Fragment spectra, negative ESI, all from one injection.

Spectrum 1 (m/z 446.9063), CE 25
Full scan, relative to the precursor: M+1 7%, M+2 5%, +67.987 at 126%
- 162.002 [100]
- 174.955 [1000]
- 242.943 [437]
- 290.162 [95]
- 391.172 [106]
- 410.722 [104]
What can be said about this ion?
Reads as inorganic or metal-containing ion. Retention 23.9 min.

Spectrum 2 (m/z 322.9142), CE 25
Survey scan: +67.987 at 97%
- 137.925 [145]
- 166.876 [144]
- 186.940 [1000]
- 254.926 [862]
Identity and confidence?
Reads as inorganic or metal-containing ion. Retention 23.9 min.

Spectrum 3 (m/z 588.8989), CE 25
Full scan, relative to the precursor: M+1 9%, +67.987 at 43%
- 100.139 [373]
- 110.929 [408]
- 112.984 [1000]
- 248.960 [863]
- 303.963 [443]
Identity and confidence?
Reads as inorganic or metal-containing ion. Retention 23.9 min.

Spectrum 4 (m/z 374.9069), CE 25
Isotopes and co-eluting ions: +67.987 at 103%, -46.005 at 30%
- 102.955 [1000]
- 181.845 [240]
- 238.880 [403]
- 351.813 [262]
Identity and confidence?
Reads as inorganic or metal-containing ion. Retention 23.9 min.

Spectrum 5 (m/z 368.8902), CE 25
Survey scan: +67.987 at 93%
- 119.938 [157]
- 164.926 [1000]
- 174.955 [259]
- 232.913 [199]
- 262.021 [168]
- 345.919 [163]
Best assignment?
Reads as inorganic or metal-containing ion. Retention 24.0 min.

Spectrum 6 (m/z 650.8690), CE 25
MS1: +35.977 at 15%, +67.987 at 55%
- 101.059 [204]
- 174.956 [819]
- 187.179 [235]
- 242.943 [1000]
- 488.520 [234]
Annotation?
Reads as inorganic or metal-containing ion. Retention 24.0 min.

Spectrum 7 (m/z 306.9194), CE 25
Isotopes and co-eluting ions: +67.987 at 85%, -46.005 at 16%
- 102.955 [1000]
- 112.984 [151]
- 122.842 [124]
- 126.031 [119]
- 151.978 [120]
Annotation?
Reads as inorganic or metal-containing ion. Retention 24.0 min.

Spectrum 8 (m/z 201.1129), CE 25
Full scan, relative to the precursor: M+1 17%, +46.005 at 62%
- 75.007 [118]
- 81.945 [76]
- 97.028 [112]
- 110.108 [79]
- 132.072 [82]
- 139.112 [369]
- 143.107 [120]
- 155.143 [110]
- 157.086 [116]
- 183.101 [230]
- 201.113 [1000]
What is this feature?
Tentative composition C10H17O4-. Retention 24.0 min.

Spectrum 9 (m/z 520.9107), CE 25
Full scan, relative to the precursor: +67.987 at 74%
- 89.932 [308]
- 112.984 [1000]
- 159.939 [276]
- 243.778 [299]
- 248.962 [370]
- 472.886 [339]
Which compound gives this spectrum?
Reads as inorganic or metal-containing ion. Retention 24.0 min.

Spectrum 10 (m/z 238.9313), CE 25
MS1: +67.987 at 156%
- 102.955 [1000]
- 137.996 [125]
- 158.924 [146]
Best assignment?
Reads as inorganic or metal-containing ion. This scan alone may not settle the call. Retention 24.0 min.

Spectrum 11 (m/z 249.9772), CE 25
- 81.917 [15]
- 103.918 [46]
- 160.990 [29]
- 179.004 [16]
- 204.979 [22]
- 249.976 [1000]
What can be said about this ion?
Reads as inorganic or metal-containing ion. Retention 24.0 min.

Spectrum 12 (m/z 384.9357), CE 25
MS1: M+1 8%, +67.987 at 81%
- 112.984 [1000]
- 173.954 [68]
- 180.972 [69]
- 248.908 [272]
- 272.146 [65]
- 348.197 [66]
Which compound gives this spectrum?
Likely salt cluster ion: C6O6F9Na2-. Retention 24.0 min.

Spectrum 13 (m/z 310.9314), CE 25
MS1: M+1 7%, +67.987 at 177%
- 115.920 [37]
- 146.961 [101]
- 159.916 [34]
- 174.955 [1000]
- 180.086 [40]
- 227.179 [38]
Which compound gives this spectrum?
Reads as inorganic or metal-containing ion. Retention 24.0 min.

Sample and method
Species: Homo sapiens
Mass spectrometer: Thermo Q Exactive Orbitrap
This injection: blank or medium control
This injection: material: renal cancer cells; medium: DMEM with 10% fetal bovine serum; genotype: control shRNA (shNC); method: negative ion mode; strain: RCC4; extract: methanol-chloroform lipid extraction
Dataset: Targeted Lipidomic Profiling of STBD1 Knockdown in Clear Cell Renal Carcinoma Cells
